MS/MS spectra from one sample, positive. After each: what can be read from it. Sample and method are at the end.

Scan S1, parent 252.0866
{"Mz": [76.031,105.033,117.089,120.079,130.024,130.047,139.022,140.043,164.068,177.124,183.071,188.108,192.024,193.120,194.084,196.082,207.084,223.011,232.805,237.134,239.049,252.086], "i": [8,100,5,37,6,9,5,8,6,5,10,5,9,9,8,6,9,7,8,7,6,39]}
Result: Best ion formula, uncertain: C12H14NO5+. tR 115 s.
Annotated peaks: m/z 252.086 C12H14NO5+ precursor; m/z 105.033 C7H5O+

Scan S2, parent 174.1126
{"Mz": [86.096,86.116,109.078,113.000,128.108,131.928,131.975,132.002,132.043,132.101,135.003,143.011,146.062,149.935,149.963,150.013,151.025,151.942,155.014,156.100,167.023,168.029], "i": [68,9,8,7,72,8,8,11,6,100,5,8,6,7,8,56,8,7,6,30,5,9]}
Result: C8H16NO3+; most likely C8H15NO3 as [M+H]+. No structure assigned. Likely class: Carboxylic acids and derivatives. A better scan would help confirm this. tR 118 s.
Chance of each structure for C8H15NO3 [M+H]+: N-acetyl-l-leucine, CC(=O)NC(CC(C)C)C(=O)O 0.10; N-Acetyl-allo-isoleucine, CCC(C)C(NC(C)=O)C(=O)O 0.10; N-acetyl-d-norleucine, CCCCC(NC(C)=O)C(=O)O 0.06; not listed 0.74
Annotated peaks: m/z 132.101 C6H14NO2+ (loss of C2H2O); m/z 128.108 C7H14NO+ (loss of CH2O2); m/z 86.096 C5H12N+ (loss of C3H4O3)

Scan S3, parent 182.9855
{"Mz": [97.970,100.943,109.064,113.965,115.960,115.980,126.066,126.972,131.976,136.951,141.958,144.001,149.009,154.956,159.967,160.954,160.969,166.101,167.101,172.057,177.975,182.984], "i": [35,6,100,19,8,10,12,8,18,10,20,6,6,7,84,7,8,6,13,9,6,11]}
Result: Likely inorganic or metal-containing ion. A better scan would help confirm this. tR 119 s.

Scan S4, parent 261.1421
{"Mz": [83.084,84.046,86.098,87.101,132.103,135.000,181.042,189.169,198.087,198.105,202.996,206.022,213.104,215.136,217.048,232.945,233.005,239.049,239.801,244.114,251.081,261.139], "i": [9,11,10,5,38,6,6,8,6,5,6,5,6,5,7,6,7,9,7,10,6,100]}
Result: Precursor loses CH2O2 to 215.136. tR 101 s.

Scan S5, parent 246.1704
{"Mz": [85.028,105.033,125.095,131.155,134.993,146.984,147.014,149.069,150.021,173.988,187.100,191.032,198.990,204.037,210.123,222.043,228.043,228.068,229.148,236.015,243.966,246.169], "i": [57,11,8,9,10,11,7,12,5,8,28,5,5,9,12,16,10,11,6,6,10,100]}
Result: Best ion formula, uncertain: C12H24NO4+. tR 107 s.

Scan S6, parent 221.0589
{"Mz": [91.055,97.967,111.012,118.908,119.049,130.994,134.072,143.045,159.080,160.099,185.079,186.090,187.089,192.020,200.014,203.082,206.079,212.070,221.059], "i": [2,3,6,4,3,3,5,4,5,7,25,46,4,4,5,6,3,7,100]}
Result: The ion is C10H10ClN4+. A better scan would help confirm this. tR 100 s.

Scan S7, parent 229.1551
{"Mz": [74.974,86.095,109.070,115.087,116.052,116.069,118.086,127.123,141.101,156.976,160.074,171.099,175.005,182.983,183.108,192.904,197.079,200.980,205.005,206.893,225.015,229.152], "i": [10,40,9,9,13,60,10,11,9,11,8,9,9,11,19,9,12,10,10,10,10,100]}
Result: No annotation. tR 99 s.

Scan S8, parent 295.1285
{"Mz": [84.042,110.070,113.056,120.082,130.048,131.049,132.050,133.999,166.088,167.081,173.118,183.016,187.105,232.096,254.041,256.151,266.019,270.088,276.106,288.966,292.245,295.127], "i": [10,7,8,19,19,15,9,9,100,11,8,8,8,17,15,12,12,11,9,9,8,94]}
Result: Tentatively Glutamylphenylalanine, NC(CCC(=O)NC(Cc1ccccc1)C(=O)O)C(=O)O (C14H18N2O5, [M+H]+). Likely class: Carboxylic acids and derivatives. tR 106 s.
Chance of each structure for C14H18N2O5 [M+H]+: Glutamylphenylalanine, NC(CCC(=O)NC(Cc1ccccc1)C(=O)O)C(=O)O 0.56; 4-amino-4-[(1-carboxy-2-phenylethyl)carbamoyl]butanoic acid, NC(CCC(=O)O)C(=O)NC(Cc1ccccc1)C(=O)O 0.03; not listed 0.41
Annotated peaks: m/z 295.127 C14H19N2O5+ precursor; m/z 232.096 C13H14NO3+ (loss of CH5NO2); m/z 167.081 C8H11N2O2+; m/z 166.088 C9H12NO2+; m/z 131.049 C9H7O+; m/z 120.082 C8H10N+

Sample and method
Sample origin: Mus musculus
Mass spectrometer: maXis
Study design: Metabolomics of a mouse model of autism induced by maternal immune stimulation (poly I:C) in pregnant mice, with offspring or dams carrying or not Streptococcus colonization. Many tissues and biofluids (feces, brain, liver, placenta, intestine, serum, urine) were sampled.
Material: fluid
Treatment: poly I:C, no Streptococcus
Title: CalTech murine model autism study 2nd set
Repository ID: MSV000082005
